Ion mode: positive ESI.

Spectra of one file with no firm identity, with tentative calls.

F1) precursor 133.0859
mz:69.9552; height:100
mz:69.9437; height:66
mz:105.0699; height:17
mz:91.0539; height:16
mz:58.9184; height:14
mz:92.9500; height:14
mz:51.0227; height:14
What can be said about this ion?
Ion C6H13O3+, likely [M+H]+ of C6H12O3; structure open. Some main peaks are unassigned, so the spectrum may be mixed.

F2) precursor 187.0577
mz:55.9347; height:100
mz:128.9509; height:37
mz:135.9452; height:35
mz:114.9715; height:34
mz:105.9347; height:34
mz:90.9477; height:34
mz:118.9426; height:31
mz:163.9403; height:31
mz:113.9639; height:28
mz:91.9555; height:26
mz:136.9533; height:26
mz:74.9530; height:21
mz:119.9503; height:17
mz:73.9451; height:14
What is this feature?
Best ion formula, uncertain: C6H12NaO5+. The call may need more than this one scan. Some main peaks are unassigned, so the spectrum may be mixed.

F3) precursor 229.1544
mz:229.1551; height:100; assignment:precursor
mz:142.0867; height:20; assignment:C7H12NO2+ (loss of C4H9NO)
mz:70.0654; height:14; assignment:C4H8N+
mz:194.1186; height:13; assignment:C11H16NO2+ (loss of H2O + NH3)
mz:83.0859; height:10; assignment:C6H11+
mz:55.0548; height:9; assignment:C4H7+
mz:101.0600; height:6; assignment:C5H9O2+
mz:111.0444; height:5; assignment:C6H7O2+
mz:129.0551; height:4; assignment:C6H9O3+
mz:60.0812; height:3; assignment:C3H10N+
mz:124.0761; height:3; assignment:C7H10NO+
mz:195.0880; height:3
mz:194.9414; height:2
mz:114.0550; height:2; assignment:C5H8NO2+
Identity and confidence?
Best ion formula, uncertain: C11H21N2O3+.

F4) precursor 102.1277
mz:102.1277; height:100; assignment:precursor
mz:74.0965; height:28; assignment:C4H12N+ (loss of C2H4)
mz:58.0654; height:13; assignment:C3H8N+ (loss of C3H8)
mz:72.0806; height:4; assignment:C4H10N+ (loss of C2H6)
mz:97.0080; height:2
mz:56.0579; height:2
mz:59.9304; height:1
mz:69.9963; height:1
mz:60.9382; height:1
What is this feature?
[M+H]+ of C6H15N, probably Triethylamine, CCN(CC)CC.
Possible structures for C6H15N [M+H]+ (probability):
- 0.76 Triethylamine, CCN(CC)CC
- 0.24 none of these

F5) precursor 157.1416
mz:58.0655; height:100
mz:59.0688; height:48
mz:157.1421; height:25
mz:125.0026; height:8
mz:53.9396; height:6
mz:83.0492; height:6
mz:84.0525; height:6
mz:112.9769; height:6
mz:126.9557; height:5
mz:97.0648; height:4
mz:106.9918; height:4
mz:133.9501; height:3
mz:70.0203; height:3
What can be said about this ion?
No annotation.

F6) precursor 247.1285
mz:72.0807; height:100; assignment:C4H10N+ valine immonium
mz:118.0861; height:61; assignment:C5H12NO2+
mz:84.0443; height:52; assignment:C4H6NO+
mz:184.0965; height:23; assignment:C9H14NO3+ (loss of CH5NO2)
mz:194.1173; height:20
mz:247.1275; height:18; assignment:precursor
mz:130.0497; height:15; assignment:C5H8NO3+
mz:230.1014; height:6; assignment:C10H16NO5+ (loss of NH3)
mz:70.9775; height:6
mz:156.1011; height:5; assignment:C8H14NO2+ (loss of C2H5NO3)
mz:195.0874; height:4
Which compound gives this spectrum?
[M+H]+ of C10H18N2O5, probably gamma-glutamylvaline, CC(C)C(NC(=O)CCC(N)C(=O)O)C(=O)O.
Possible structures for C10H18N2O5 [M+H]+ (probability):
- 0.70 gamma-glutamylvaline, CC(C)C(NC(=O)CCC(N)C(=O)O)C(=O)O
- 0.04 2-amino-5-[[(1S)-1-carboxybutyl]amino]-5-oxopentanoic acid, CCCC(NC(=O)CCC(N)C(=O)O)C(=O)O
- 0.26 none of these

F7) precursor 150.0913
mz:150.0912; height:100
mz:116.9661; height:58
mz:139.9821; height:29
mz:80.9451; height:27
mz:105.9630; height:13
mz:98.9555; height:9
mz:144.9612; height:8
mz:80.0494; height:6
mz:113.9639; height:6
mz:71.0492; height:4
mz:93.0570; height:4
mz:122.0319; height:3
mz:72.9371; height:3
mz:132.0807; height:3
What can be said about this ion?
Best ion formula, uncertain: C9H12NO+. The call may need more than this one scan. Some main peaks are unassigned, so the spectrum may be mixed.

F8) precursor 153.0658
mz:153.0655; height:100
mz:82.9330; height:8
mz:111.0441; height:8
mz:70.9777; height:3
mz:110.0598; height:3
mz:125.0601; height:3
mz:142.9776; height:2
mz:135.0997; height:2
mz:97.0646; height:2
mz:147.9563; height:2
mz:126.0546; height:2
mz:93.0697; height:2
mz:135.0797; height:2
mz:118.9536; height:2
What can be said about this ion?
Ion C7H9N2O2+, likely [M+H]+ of C7H8N2O2; structure open.

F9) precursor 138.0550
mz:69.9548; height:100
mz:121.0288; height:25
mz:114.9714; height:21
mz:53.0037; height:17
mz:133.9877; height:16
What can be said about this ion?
The ion is C7H8NO2+. Some main peaks are unassigned, so the spectrum may be mixed.

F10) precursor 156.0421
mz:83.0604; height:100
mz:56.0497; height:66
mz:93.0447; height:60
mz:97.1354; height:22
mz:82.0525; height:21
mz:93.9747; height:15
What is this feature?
Low-mass fragments fit 93.0447 C5H5N2+, 56.0497 C3H6N+.

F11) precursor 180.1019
mz:180.1019; height:100; assignment:precursor
mz:70.0499; height:6
mz:162.0912; height:5; assignment:C10H12NO+ (loss of H2O)
mz:135.1041; height:3; assignment:C9H13N+•
mz:122.0959; height:2; assignment:C8H12N+ (loss of C2H2O2)
mz:120.0813; height:1; assignment:C8H10N+ (loss of C2H4O2)
mz:53.9750; height:1
mz:50.0309; height:1
mz:113.1069; height:1
mz:145.0862; height:1
mz:107.0853; height:1; assignment:C8H11+ (loss of C2H3NO2)
mz:84.1037; height:1
What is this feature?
Ion C10H14NO2+, likely [M+H]+ of C10H13NO2; structure open.

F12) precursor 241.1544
mz:241.1543; height:100; assignment:precursor
mz:194.1171; height:34; assignment:C11H16NO2+ (loss of CH5NO)
mz:58.0654; height:6; assignment:C3H8N+
mz:196.0965; height:5; assignment:C10H14NO3+ (loss of C2H7N)
mz:195.0872; height:5
mz:84.0809; height:3; assignment:C5H10N+
mz:231.8991; height:2
mz:128.1068; height:2; assignment:C7H14NO+
mz:236.8781; height:2
mz:208.8819; height:2
mz:194.9425; height:2
mz:193.9900; height:1
mz:88.8760; height:1
mz:127.9754; height:1
Best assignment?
Best ion formula, uncertain: C12H21N2O3+.

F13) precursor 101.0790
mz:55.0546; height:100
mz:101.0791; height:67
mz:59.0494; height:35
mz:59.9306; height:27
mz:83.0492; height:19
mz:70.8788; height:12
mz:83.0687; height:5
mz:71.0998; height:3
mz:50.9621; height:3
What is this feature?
Unknown.

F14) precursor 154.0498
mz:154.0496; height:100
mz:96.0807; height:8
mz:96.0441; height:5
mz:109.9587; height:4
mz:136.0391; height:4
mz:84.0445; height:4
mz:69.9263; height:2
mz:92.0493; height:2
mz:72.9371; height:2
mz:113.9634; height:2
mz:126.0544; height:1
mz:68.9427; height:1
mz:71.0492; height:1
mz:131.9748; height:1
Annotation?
Ion C7H8NO3+, likely [M+H]+ of C7H7NO3; structure open.

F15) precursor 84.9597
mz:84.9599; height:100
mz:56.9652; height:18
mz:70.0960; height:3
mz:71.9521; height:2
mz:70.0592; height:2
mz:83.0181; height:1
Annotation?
Reads as inorganic or metal-containing ion.

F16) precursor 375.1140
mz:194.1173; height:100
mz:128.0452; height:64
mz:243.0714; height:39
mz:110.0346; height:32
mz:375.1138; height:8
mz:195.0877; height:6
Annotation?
Mass differences fit C5H8O4 to 243.0714. Low-mass fragments fit 110.0346 C4H4N3O+. Tentative formulas, best first: C13H19N4O9+ (87% of fragment height).

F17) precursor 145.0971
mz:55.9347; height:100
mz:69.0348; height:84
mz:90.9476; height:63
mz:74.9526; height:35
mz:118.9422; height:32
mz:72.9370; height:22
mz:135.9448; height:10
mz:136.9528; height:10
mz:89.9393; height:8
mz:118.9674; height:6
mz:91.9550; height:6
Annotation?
Best ion formula, uncertain: C6H13N2O2+. Some main peaks are unassigned, so the spectrum may be mixed.

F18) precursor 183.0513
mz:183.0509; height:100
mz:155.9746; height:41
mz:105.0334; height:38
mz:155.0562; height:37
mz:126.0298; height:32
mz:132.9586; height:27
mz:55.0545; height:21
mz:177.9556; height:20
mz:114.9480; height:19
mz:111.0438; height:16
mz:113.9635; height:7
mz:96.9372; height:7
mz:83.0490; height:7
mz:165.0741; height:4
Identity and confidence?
Best ion formula, uncertain: C6H7N4O3+.

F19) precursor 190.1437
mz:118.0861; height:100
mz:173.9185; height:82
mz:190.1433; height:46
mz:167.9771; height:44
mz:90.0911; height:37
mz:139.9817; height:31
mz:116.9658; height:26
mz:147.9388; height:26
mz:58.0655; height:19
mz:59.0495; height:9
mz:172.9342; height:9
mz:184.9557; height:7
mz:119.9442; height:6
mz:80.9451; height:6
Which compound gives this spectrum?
Ion C9H20NO3+, likely [M+H]+ of C9H19NO3; structure open. Some main peaks are unassigned, so the spectrum may be mixed.

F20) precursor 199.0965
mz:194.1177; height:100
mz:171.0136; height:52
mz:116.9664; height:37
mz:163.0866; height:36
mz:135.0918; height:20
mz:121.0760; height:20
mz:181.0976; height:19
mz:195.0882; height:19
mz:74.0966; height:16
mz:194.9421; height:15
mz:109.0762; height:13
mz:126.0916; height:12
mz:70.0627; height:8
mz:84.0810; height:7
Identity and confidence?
Best ion formula, uncertain: C10H15O4+. The call may need more than this one scan. Some main peaks are unassigned, so the spectrum may be mixed.

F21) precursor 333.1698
mz:315.1590; height:100; assignment:C19H23O4+ (loss of H2O)
mz:194.1171; height:90
mz:297.1495; height:42; assignment:C19H21O3+ (loss of 2 H2O)
mz:125.1119; height:41
mz:269.1527; height:33; assignment:C18H21O2+ (loss of CH2O2 + H2O)
mz:171.1175; height:30; assignment:C13H15+
mz:136.1052; height:18
mz:137.1120; height:16
mz:97.0283; height:11; assignment:C5H5O2+
mz:251.1430; height:9; assignment:C18H19O+ (loss of CH6O4)
mz:195.0875; height:9
mz:183.1172; height:7; assignment:C14H15+
mz:127.0388; height:6; assignment:C6H7O3+
mz:96.0854; height:5
What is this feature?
Best ion formula, uncertain: C19H25O5+. The call may need more than this one scan.

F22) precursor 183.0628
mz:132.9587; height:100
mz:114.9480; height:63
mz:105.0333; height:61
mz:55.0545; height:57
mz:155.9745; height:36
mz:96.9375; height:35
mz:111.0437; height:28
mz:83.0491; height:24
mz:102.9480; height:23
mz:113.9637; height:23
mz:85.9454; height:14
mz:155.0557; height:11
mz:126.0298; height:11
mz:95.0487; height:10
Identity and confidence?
Low-mass fragments fit 111.0437 C6H7O2+, 83.0491 C5H7O+, 55.0545 C4H7+.

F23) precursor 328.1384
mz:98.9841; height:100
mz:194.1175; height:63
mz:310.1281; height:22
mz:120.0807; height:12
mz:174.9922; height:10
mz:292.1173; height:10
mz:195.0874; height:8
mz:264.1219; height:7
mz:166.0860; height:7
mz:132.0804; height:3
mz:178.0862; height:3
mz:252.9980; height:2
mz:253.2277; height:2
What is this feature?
Mass differences fit H2O to 310.1281. Low-mass fragments fit 120.0807 C8H10N+.

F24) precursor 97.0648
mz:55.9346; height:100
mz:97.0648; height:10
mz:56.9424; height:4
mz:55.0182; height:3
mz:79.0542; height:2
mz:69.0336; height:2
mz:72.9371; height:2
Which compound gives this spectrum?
Ion C6H9O+, likely [M+H]+ of C6H8O; structure open. Some main peaks are unassigned, so the spectrum may be mixed.

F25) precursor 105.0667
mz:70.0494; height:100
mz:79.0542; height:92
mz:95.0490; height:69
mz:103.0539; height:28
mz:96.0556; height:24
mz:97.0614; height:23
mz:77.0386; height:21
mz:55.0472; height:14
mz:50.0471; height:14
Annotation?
Not annotated.

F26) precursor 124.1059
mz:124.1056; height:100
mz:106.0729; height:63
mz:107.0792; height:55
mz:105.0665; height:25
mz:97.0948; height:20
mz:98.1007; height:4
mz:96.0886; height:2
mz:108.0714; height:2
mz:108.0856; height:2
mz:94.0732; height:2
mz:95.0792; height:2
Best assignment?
Mass differences fit NH3 to 107.0792, HCN to 97.0948.

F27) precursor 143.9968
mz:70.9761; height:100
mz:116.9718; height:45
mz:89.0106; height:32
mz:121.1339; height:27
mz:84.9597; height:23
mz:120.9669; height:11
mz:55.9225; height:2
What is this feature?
Reads as inorganic or metal-containing ion.

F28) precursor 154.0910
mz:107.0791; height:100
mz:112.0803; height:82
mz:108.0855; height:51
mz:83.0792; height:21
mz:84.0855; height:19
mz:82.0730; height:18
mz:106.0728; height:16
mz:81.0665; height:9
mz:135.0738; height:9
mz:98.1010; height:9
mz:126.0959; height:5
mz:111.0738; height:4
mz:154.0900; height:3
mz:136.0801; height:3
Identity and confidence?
Mass differences fit C2H2O to 112.0803, CH2O2 to 108.0855.

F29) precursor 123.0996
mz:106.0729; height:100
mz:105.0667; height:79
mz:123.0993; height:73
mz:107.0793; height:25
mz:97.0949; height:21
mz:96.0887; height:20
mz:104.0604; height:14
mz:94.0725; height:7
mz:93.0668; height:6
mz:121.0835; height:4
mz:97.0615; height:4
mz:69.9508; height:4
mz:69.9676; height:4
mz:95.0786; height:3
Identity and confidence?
Mass differences fit NH3 to 106.0729, HCN to 96.0887.
